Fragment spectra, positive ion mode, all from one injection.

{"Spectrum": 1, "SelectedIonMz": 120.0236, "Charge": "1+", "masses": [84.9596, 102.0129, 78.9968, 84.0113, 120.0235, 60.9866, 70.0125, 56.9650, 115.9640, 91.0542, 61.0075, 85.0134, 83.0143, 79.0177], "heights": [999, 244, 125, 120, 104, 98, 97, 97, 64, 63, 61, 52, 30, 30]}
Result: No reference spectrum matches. Formula: undetermined. Neutral losses: H2O to 102.0129. Elutes at 54 s.

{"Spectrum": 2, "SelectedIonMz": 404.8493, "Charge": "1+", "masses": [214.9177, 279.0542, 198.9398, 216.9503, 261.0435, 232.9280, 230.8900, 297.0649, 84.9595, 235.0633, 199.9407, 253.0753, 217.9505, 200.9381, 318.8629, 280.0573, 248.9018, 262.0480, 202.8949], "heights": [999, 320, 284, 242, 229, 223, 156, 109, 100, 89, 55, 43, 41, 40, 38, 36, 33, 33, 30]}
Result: Reads as inorganic or metal-containing ion. Estimated probability 0.65. Elutes at 58 s.

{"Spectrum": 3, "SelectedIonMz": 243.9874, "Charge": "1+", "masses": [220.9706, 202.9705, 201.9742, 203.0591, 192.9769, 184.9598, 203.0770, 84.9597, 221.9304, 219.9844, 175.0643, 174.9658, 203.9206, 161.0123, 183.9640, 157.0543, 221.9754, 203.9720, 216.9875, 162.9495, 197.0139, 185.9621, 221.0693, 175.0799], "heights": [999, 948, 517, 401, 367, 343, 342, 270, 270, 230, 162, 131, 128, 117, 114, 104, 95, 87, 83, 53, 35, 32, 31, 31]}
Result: Reads as inorganic or metal-containing ion. Estimated probability 0.80. Elutes at 58 s.

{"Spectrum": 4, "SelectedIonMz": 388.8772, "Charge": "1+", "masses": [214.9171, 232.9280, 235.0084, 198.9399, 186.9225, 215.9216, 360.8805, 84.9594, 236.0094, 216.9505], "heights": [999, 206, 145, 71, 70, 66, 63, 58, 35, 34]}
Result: Reads as inorganic or metal-containing ion. Estimated probability 0.80. Elutes at 59 s.

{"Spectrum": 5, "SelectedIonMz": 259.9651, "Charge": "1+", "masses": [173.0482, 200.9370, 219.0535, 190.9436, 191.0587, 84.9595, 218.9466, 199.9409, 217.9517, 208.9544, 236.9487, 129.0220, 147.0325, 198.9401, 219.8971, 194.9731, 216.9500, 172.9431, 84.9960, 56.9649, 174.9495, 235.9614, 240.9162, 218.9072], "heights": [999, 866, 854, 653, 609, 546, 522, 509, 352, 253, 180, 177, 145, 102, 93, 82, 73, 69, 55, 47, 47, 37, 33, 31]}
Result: Reads as inorganic or metal-containing ion. Estimated probability 0.80. Elutes at 59 s.

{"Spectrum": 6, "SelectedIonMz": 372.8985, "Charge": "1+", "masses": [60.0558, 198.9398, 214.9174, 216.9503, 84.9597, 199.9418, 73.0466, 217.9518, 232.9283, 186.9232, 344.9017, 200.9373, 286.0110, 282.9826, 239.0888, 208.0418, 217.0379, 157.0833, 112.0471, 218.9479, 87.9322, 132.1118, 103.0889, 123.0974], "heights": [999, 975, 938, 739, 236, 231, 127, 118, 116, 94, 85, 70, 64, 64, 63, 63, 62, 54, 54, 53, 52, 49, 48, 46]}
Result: Reads as inorganic or metal-containing ion. Estimated probability 0.80. Elutes at 62 s.

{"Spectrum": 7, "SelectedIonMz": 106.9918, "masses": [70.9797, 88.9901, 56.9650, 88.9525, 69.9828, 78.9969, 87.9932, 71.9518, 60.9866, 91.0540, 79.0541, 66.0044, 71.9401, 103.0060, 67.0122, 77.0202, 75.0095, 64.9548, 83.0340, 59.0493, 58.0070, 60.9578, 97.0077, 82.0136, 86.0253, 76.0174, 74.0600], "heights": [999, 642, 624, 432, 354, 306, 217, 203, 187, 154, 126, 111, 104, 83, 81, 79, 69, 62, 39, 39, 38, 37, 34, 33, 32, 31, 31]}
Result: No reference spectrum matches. Formula: undetermined. Neutral losses: CO to 78.9969, CH2O2 to 60.9866. Elutes at 62 s.

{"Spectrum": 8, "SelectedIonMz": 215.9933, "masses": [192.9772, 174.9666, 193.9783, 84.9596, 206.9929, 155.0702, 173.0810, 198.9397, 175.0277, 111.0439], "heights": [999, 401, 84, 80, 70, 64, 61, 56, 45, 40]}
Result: Reads as inorganic or metal-containing ion. Estimated probability 0.80. Elutes at 62 s.

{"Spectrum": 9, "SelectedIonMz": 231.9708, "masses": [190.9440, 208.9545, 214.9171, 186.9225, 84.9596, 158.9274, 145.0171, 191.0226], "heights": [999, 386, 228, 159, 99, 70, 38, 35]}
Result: Reads as inorganic or metal-containing ion. Estimated probability 0.80. Elutes at 63 s.

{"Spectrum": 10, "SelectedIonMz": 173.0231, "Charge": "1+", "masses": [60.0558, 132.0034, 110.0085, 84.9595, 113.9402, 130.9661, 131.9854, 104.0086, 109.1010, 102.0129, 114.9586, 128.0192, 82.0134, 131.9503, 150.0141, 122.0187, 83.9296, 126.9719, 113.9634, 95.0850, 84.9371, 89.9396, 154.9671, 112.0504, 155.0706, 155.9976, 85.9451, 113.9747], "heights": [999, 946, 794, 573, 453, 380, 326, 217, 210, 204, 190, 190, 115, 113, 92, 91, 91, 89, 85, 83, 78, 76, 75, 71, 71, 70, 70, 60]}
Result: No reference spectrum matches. Formula: undetermined. Fragments with one fitting formula: 112.0504 C4H6N3O+. Elutes at 75 s.

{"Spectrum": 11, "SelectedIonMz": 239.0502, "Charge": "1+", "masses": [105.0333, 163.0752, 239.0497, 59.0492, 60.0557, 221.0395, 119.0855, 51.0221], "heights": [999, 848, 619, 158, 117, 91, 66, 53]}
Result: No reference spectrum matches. Formula: undetermined. Fragments with one fitting formula: 119.0855 C9H11+, 59.0492 C3H7O+, 51.0221 C4H3+. Elutes at 78 s.

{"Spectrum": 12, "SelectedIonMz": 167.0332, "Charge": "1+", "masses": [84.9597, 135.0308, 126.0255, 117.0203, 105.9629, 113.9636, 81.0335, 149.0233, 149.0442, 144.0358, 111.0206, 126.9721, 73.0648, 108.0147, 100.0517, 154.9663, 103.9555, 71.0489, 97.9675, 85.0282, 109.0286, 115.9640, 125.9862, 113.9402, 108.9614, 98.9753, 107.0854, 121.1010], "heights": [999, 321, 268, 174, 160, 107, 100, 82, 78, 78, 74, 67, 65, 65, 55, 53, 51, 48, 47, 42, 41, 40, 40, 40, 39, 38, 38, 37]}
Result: Best ion formula, uncertain: C8H7O4+. This spectrum alone may not be enough to confirm it. Much of the strong signal is not assigned to this ion. Elutes at 81 s.

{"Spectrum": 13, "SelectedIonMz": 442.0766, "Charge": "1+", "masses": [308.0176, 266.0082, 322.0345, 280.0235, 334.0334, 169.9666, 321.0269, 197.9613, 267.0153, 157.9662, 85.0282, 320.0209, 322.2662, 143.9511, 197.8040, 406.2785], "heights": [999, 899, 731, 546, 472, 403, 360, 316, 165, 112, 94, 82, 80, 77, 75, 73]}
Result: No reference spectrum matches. Ranked ion formulas (unconfirmed): C13H22N3O10P2+ 0.28. Neutral losses: C6H10O5 to 280.0235. Fragments with one fitting formula: 85.0282 C4H5O2+. Elutes at 82 s.

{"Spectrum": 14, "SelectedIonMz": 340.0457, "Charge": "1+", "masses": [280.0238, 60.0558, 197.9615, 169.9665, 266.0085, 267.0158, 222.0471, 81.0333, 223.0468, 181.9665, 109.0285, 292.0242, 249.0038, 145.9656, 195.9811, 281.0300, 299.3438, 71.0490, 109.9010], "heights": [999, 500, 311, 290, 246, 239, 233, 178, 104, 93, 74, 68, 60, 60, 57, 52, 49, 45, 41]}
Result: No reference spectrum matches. Ranked ion formulas (unconfirmed): C9H16N3O7P2+ 0.59. If right, neutral C9H15N3O7P2, [M+H]+. Under C9H16N3O7P2+: peaks explained: 292.0242 C8H12N3O5P2+, 280.0238 C7H12N3O5P2+, 266.0085 C6H10N3O5P2+, 249.0038 C3H11N2O7P2+, 109.0285 C6H5O2+, 81.0333 C5H5O+, 71.0490 C4H7O+. Neutral losses: C2H4O2 to 280.0238. Elutes at 82 s.

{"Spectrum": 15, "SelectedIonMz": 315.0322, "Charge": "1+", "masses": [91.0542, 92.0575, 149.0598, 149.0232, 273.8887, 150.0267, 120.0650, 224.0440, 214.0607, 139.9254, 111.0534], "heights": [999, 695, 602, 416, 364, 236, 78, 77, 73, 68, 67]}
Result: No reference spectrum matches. Formula: undetermined. Fragments with one fitting formula: 91.0542 C7H7+. Possible markers: 91.0542 (benzyl or tropylium). Elutes at 83 s.

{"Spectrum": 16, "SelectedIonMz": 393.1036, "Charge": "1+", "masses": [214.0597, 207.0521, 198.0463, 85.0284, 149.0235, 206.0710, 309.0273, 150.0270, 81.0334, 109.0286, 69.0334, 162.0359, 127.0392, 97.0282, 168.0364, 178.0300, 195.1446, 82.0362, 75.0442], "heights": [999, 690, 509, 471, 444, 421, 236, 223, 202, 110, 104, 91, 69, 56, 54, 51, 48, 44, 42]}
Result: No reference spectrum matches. Formula: undetermined. Fragments with one fitting formula: 127.0392 C6H7O3+, 109.0286 C6H5O2+, 85.0284 C4H5O2+. Elutes at 85 s.

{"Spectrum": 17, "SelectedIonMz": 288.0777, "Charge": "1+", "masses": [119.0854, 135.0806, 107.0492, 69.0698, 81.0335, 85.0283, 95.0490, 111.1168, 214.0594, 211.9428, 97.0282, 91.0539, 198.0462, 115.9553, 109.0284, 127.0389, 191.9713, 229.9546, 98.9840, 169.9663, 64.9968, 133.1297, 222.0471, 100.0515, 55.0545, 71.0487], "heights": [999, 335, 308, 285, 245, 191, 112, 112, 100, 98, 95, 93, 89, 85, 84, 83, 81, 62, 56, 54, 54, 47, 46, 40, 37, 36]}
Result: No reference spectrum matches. Formula: undetermined. Fragments with one fitting formula: 135.0806 C9H11O+, 119.0854 C9H11+, 109.0284 C6H5O2+, 107.0492 C7H7O+, 91.0539 C7H7+, 85.0283 C4H5O2+, 81.0335 C5H5O+, 69.0698 C5H9+. Elutes at 87 s.

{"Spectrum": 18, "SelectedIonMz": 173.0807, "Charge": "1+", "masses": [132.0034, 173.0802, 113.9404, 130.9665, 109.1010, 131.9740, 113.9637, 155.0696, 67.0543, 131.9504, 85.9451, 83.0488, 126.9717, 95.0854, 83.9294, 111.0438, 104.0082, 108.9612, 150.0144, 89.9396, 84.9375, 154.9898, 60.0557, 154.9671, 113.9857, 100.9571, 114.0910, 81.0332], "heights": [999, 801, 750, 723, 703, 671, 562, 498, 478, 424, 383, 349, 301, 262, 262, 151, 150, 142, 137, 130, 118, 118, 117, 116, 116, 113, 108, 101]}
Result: Ion formula C8H13O4+; adduct and structure open. A better scan would help confirm this. Much of the strong signal is not assigned to this ion. Elutes at 88 s.

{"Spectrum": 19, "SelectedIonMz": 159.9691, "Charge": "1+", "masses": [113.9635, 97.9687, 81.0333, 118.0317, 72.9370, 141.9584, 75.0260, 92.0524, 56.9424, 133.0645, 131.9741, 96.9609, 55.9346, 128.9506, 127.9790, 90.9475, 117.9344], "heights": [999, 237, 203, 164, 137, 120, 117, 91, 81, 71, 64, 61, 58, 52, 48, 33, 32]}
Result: Reads as inorganic or metal-containing ion. Estimated probability 0.80. Elutes at 90 s.

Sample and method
Organisms in the study include: Aspergillaceae sp., Meruliaceae sp.
Acquired on: Q Exactive Plus
Method: reverse phase LC-MS/MS, Q Exactive Plus
Material: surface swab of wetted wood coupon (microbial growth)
Extract: ethanol swab extract
Project: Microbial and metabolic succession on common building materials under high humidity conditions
Keywords: metabolomics, built environment, wood
